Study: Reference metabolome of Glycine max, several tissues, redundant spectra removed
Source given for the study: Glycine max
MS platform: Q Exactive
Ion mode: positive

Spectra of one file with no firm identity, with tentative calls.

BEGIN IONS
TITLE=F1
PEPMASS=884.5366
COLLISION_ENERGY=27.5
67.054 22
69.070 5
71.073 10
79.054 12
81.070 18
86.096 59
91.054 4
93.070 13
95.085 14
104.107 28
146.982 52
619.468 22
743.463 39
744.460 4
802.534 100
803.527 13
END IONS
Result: Tentative composition C46H78NO15+.
Assigned peaks: 104.107 C5H14NO+ | 95.085 C7H11+ | 93.070 C7H9+ | 91.054 C7H7+ | 86.096 C5H12N+ | 81.070 C6H9+ | 79.054 C6H7+ | 69.070 C5H9+ | 67.054 C5H7+

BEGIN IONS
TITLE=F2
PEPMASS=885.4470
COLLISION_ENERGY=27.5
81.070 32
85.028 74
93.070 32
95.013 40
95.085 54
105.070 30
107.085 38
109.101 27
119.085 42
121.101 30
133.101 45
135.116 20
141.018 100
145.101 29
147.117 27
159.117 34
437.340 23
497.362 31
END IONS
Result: C44H69O18+; most likely C44H68O18 as [M+H]+. No structure assigned.
Assigned peaks: 497.362 C32H49O4+ | 437.340 C30H45O2+ | 159.117 C12H15+ | 147.117 C11H15+ | 145.101 C11H13+ | 141.018 C6H5O4+ | 135.116 C10H15+ | 133.101 C10H13+ | 121.101 C9H13+ | 119.085 C9H11+ | 109.101 C8H13+ | 107.085 C8H11+ | 105.070 C8H9+ | 95.085 C7H11+ | 95.013 C5H3O2+ | 93.070 C7H9+ | 85.028 C4H5O2+ | 81.070 C6H9+

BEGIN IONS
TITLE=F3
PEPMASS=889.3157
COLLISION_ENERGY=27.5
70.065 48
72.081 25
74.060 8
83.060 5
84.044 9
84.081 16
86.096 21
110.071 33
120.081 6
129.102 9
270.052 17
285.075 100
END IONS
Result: Fragments with one fitting formula: 129.102 C6H13N2O+, 120.081 C8H10N+, 110.071 C5H8N3+, 86.096 C5H12N+, 84.081 C5H10N+, 84.044 C4H6NO+, 74.060 C3H8NO+, 72.081 C4H10N+, 70.065 C4H8N+. Possible markers: 110.071 (histidine immonium), 86.096 (leucine or isoleucine immonium), 84.081 (lysine or pipecolate immonium). No confident formula. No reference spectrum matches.

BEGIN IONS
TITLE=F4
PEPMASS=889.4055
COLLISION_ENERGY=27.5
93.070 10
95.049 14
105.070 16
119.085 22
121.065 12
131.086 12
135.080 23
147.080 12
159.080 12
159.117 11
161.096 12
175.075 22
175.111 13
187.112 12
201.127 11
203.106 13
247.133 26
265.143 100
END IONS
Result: Tentative composition C42H65O20+.
Assigned peaks: 265.143 C15H21O4+ | 247.133 C15H19O3+ | 203.106 C13H15O2+ | 201.127 C14H17O+ | 187.112 C13H15O+ | 175.111 C12H15O+ | 175.075 C11H11O2+ | 161.096 C11H13O+ | 159.117 C12H15+ | 159.080 C11H11O+ | 147.080 C10H11O+ | 135.080 C9H11O+ | 131.086 C10H11+ | 121.065 C8H9O+ | 119.085 C9H11+ | 105.070 C8H9+ | 95.049 C6H7O+ | 93.070 C7H9+

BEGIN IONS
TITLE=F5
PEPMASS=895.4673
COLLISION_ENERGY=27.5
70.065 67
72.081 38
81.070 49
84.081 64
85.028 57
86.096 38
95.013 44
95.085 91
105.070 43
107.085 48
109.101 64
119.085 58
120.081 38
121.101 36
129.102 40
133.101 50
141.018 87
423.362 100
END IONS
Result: Fragments with one fitting formula: 141.018 C6H5O4+, 133.101 C10H13+, 129.102 C6H13N2O+, 121.101 C9H13+, 120.081 C8H10N+, 119.085 C9H11+, 109.101 C8H13+, 107.085 C8H11+, 105.070 C8H9+, 95.085 C7H11+, 95.013 C5H3O2+, 86.096 C5H12N+, 85.028 C4H5O2+, 84.081 C5H10N+, 81.070 C6H9+, 72.081 C4H10N+, 70.065 C4H8N+. Possible markers: 120.081 (phenylalanine immonium), 84.081 (lysine or pipecolate immonium), 70.065 (proline immonium). No confident formula. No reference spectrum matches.

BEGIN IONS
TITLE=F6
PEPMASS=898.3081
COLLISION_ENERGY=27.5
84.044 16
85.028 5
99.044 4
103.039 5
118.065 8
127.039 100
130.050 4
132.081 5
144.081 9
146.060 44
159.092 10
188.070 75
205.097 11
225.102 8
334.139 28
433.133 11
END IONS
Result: Fragments with one fitting formula: 159.092 C10H11N2+, 144.081 C10H10N+, 127.039 C6H7O3+, 118.065 C8H8N+, 85.028 C4H5O2+, 84.044 C4H6NO+. Possible markers: 84.044 (glutamate or glutamine fragment). No confident formula. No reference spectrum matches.

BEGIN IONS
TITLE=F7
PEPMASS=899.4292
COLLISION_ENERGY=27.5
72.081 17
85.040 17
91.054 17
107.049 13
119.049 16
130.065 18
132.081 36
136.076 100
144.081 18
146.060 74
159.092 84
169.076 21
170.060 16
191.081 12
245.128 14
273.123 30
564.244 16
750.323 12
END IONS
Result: C46H59N8O11+; most likely C46H58N8O11 as [M+H]+. No structure assigned.
Assigned peaks: 750.323 C40H44N7O8+ | 273.123 C15H17N2O3+ | 245.128 C14H17N2O2+ | 191.081 C10H11N2O2+ | 170.060 C11H8NO+ | 169.076 C11H9N2+ | 159.092 C10H11N2+ | 146.060 C9H8NO+ | 144.081 C10H10N+ | 136.076 C8H10NO+ | 132.081 C9H10N+ | 130.065 C9H8N+ | 119.049 C8H7O+ | 107.049 C7H7O+ | 91.054 C7H7+ | 85.040 C3H5N2O+ | 72.081 C4H10N+

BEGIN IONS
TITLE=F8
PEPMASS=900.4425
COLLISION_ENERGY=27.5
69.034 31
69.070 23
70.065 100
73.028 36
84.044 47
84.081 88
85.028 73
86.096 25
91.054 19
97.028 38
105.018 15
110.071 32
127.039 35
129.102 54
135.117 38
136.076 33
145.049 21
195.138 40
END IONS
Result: Fragments with one fitting formula: 145.049 C6H9O4+, 136.076 C8H10NO+, 135.117 C10H15+, 129.102 C6H13N2O+, 127.039 C6H7O3+, 110.071 C5H8N3+, 105.018 C3H5O4+, 97.028 C5H5O2+, 91.054 C7H7+, 86.096 C5H12N+, 85.028 C4H5O2+, 84.081 C5H10N+, 84.044 C4H6NO+, 73.028 C3H5O2+, 70.065 C4H8N+, 69.070 C5H9+, 69.034 C4H5O+. Possible markers: 136.076 (tyrosine immonium), 110.071 (histidine immonium), 91.054 (benzyl or tropylium). No confident formula. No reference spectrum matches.

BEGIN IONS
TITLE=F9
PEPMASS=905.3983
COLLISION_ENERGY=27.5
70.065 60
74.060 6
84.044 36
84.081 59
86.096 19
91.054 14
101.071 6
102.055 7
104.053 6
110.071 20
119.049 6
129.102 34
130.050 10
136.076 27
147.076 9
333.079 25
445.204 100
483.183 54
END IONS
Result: Fragments with one fitting formula: 147.076 C5H11N2O3+, 136.076 C8H10NO+, 130.050 C5H8NO3+, 129.102 C6H13N2O+, 110.071 C5H8N3+, 102.055 C4H8NO2+, 101.071 C4H9N2O+, 91.054 C7H7+, 86.096 C5H12N+, 84.081 C5H10N+, 84.044 C4H6NO+, 74.060 C3H8NO+, 70.065 C4H8N+. Possible markers: 136.076 (tyrosine immonium), 110.071 (histidine immonium), 86.096 (leucine or isoleucine immonium). No confident formula. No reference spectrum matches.

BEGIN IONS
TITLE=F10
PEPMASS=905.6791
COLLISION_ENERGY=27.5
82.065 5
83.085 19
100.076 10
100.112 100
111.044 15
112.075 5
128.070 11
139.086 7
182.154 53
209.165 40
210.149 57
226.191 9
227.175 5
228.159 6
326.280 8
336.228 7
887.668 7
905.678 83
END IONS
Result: C48H89N8O8+; most likely C48H88N8O8 as [M+H]+. No structure assigned.
Assigned peaks: 905.678 C48H89N8O8+ precursor | 887.668 C48H87N8O7+ (loss of H2O) | 336.228 C18H30N3O3+ | 326.280 C18H36N3O2+ | 228.159 C12H22NO3+ | 227.175 C12H23N2O2+ | 226.191 C12H24N3O+ | 210.149 C12H20NO2+ | 209.165 C12H21N2O+ | 182.154 C11H20NO+ | 139.086 C7H11N2O+ | 128.070 C6H10NO2+ | 112.075 C6H10NO+ | 111.044 C6H7O2+ | 100.112 C6H14N+ | 100.076 C5H10NO+ | 83.085 C6H11+ | 82.065 C5H8N+
Structure candidates for C48H88N8O8 [M+H]+, most likely first: O=C1CCCCC(=O)NCCCCCCNC(=O)CCCCC(=O)NCCCCCCNC(=O)CCCCC(=O)NCCCCCCNC(=O)CCCCC(=O)NCCCCCCN1 (43%) | something else (57%)

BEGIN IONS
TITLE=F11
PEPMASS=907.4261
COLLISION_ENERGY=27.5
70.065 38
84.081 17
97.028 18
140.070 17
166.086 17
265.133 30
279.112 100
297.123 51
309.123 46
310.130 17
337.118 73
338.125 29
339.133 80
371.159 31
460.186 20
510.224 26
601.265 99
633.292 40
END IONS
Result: Fragments with one fitting formula: 140.070 C7H10NO2+, 97.028 C5H5O2+, 84.081 C5H10N+, 70.065 C4H8N+. Possible markers: 84.081 (lysine or pipecolate immonium), 70.065 (proline immonium). No confident formula. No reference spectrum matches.

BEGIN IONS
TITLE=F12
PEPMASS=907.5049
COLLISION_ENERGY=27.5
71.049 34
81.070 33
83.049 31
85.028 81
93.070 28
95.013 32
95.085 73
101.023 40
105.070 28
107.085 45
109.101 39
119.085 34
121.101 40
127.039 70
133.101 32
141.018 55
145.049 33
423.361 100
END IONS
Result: Fragments with one fitting formula: 145.049 C6H9O4+, 141.018 C6H5O4+, 133.101 C10H13+, 127.039 C6H7O3+, 121.101 C9H13+, 119.085 C9H11+, 109.101 C8H13+, 107.085 C8H11+, 105.070 C8H9+, 101.023 C4H5O3+, 95.085 C7H11+, 95.013 C5H3O2+, 93.070 C7H9+, 85.028 C4H5O2+, 83.049 C5H7O+, 81.070 C6H9+, 71.049 C4H7O+. No confident formula. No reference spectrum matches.

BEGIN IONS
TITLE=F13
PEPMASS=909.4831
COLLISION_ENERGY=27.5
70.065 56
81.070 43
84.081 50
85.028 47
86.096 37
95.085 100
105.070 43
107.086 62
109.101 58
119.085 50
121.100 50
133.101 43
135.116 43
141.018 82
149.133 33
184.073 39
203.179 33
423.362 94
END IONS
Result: Fragments with one fitting formula: 149.133 C11H17+, 135.116 C10H15+, 133.101 C10H13+, 121.100 C9H13+, 119.085 C9H11+, 109.101 C8H13+, 107.086 C8H11+, 105.070 C8H9+, 95.085 C7H11+, 86.096 C5H12N+, 85.028 C4H5O2+, 84.081 C5H10N+, 81.070 C6H9+, 70.065 C4H8N+. Possible markers: 84.081 (lysine or pipecolate immonium), 70.065 (proline immonium). No confident formula. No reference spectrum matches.

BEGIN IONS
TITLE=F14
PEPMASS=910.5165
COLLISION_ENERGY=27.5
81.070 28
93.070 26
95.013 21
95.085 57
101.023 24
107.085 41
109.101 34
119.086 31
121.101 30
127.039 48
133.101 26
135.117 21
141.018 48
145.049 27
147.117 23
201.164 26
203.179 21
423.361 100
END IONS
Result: Tentative composition C47H76NO16+.
Assigned peaks: 423.361 C30H47O+ | 203.179 C15H23+ | 201.164 C15H21+ | 147.117 C11H15+ | 145.049 C6H9O4+ | 141.018 C6H5O4+ | 135.117 C10H15+ | 133.101 C10H13+ | 127.039 C6H7O3+ | 121.101 C9H13+ | 119.086 C9H11+ | 109.101 C8H13+ | 107.085 C8H11+ | 101.023 C4H5O3+ | 95.085 C7H11+ | 95.013 C5H3O2+ | 93.070 C7H9+ | 81.070 C6H9+

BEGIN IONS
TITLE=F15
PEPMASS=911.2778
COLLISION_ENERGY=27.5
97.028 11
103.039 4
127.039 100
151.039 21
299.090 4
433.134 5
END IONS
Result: Fragments with one fitting formula: 127.039 C6H7O3+, 97.028 C5H5O2+. No confident formula. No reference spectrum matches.

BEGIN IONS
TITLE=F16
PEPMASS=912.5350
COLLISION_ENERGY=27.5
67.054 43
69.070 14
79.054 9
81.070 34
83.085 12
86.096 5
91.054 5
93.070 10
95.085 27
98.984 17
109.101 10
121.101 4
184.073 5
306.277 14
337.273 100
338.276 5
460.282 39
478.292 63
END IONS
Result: Fragments with one fitting formula: 109.101 C8H13+, 95.085 C7H11+, 93.070 C7H9+, 83.085 C6H11+, 81.070 C6H9+, 79.054 C6H7+, 69.070 C5H9+, 67.054 C5H7+. No confident formula. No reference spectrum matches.

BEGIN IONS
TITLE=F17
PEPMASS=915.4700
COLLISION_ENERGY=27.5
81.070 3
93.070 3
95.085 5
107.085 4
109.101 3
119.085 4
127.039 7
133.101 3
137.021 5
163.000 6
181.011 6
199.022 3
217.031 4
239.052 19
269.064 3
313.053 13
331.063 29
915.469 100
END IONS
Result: Tentative composition C47H72NaO16+.
Assigned peaks: 915.469 C47H72NaO16+ precursor | 331.063 C11H16NaO10+ | 313.053 C11H14NaO9+ | 269.064 C10H14NaO7+ | 239.052 C9H12NaO6+ | 217.031 C6H10NaO7+ | 181.011 C6H6NaO5+ | 163.000 C6H4NaO4+ | 137.021 C5H6NaO3+ | 133.101 C10H13+ | 127.039 C6H7O3+ | 119.085 C9H11+ | 109.101 C8H13+ | 107.085 C8H11+ | 95.085 C7H11+ | 93.070 C7H9+ | 81.070 C6H9+

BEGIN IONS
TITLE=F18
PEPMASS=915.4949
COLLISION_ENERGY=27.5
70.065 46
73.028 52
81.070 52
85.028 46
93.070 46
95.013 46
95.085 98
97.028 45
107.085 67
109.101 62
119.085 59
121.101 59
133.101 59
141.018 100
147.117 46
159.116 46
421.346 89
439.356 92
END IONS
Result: Fragments with one fitting formula: 159.116 C12H15+, 147.117 C11H15+, 141.018 C6H5O4+, 133.101 C10H13+, 121.101 C9H13+, 119.085 C9H11+, 109.101 C8H13+, 107.085 C8H11+, 97.028 C5H5O2+, 95.085 C7H11+, 95.013 C5H3O2+, 93.070 C7H9+, 85.028 C4H5O2+, 81.070 C6H9+, 73.028 C3H5O2+, 70.065 C4H8N+. Possible markers: 70.065 (proline immonium). No confident formula. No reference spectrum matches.

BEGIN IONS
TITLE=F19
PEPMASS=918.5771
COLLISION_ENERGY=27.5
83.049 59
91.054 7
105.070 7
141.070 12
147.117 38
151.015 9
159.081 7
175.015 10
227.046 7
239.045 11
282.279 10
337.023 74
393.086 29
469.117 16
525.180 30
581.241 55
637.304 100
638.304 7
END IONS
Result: Fragments with one fitting formula: 147.117 C11H15+, 141.070 C11H9+, 105.070 C8H9+, 91.054 C7H7+, 83.049 C5H7O+. No confident formula. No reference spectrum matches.

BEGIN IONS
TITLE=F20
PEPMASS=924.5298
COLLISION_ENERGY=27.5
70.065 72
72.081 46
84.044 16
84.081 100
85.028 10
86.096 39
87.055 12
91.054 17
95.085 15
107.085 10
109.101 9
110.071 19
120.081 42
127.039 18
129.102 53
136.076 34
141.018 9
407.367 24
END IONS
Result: Fragments with one fitting formula: 141.018 C6H5O4+, 136.076 C8H10NO+, 129.102 C6H13N2O+, 127.039 C6H7O3+, 120.081 C8H10N+, 110.071 C5H8N3+, 109.101 C8H13+, 107.085 C8H11+, 95.085 C7H11+, 91.054 C7H7+, 87.055 C3H7N2O+, 86.096 C5H12N+, 85.028 C4H5O2+, 84.081 C5H10N+, 84.044 C4H6NO+, 72.081 C4H10N+, 70.065 C4H8N+. Possible markers: 136.076 (tyrosine immonium), 120.081 (phenylalanine immonium), 110.071 (histidine immonium). No confident formula. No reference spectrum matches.

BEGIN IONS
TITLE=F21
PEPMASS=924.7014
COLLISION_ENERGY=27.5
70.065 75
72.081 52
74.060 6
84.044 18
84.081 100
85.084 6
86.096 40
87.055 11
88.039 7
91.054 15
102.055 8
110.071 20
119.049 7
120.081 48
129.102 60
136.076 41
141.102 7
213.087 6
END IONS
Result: Fragments with one fitting formula: 141.102 C7H13N2O+, 136.076 C8H10NO+, 129.102 C6H13N2O+, 120.081 C8H10N+, 110.071 C5H8N3+, 102.055 C4H8NO2+, 91.054 C7H7+, 88.039 C3H6NO2+, 87.055 C3H7N2O+, 86.096 C5H12N+, 84.081 C5H10N+, 84.044 C4H6NO+, 74.060 C3H8NO+, 72.081 C4H10N+, 70.065 C4H8N+. Possible markers: 136.076 (tyrosine immonium), 120.081 (phenylalanine immonium), 110.071 (histidine immonium). No confident formula. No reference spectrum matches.

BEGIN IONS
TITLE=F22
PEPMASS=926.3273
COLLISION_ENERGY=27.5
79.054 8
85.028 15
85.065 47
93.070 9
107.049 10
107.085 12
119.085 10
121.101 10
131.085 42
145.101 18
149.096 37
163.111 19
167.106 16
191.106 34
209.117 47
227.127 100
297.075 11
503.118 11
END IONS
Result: Fragments with one fitting formula: 163.111 C11H15O+, 149.096 C10H13O+, 145.101 C11H13+, 131.085 C10H11+, 121.101 C9H13+, 119.085 C9H11+, 107.085 C8H11+, 107.049 C7H7O+, 93.070 C7H9+, 85.065 C5H9O+, 85.028 C4H5O2+, 79.054 C6H7+. No confident formula. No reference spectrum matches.

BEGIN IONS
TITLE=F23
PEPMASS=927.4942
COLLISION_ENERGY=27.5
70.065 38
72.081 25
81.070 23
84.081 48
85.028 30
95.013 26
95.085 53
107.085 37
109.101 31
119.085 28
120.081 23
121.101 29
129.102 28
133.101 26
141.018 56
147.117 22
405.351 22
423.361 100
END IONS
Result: Fragments with one fitting formula: 147.117 C11H15+, 133.101 C10H13+, 129.102 C6H13N2O+, 121.101 C9H13+, 120.081 C8H10N+, 119.085 C9H11+, 109.101 C8H13+, 107.085 C8H11+, 95.085 C7H11+, 95.013 C5H3O2+, 85.028 C4H5O2+, 84.081 C5H10N+, 81.070 C6H9+, 72.081 C4H10N+, 70.065 C4H8N+. Possible markers: 120.081 (phenylalanine immonium), 84.081 (lysine or pipecolate immonium), 70.065 (proline immonium). No confident formula. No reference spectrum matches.

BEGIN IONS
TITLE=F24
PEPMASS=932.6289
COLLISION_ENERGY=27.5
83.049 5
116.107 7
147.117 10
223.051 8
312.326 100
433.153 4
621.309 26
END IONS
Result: Fragments with one fitting formula: 147.117 C11H15+, 116.107 C6H14NO+. No confident formula. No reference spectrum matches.

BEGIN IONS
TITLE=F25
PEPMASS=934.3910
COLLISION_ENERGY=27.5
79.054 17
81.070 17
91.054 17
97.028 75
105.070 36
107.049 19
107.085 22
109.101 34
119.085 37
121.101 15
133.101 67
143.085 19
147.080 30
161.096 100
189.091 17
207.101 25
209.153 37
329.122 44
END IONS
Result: Fragments with one fitting formula: 143.085 C11H11+, 133.101 C10H13+, 121.101 C9H13+, 119.085 C9H11+, 109.101 C8H13+, 107.085 C8H11+, 107.049 C7H7O+, 105.070 C8H9+, 97.028 C5H5O2+, 91.054 C7H7+, 81.070 C6H9+, 79.054 C6H7+. Possible markers: 91.054 (benzyl or tropylium). No confident formula. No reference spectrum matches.
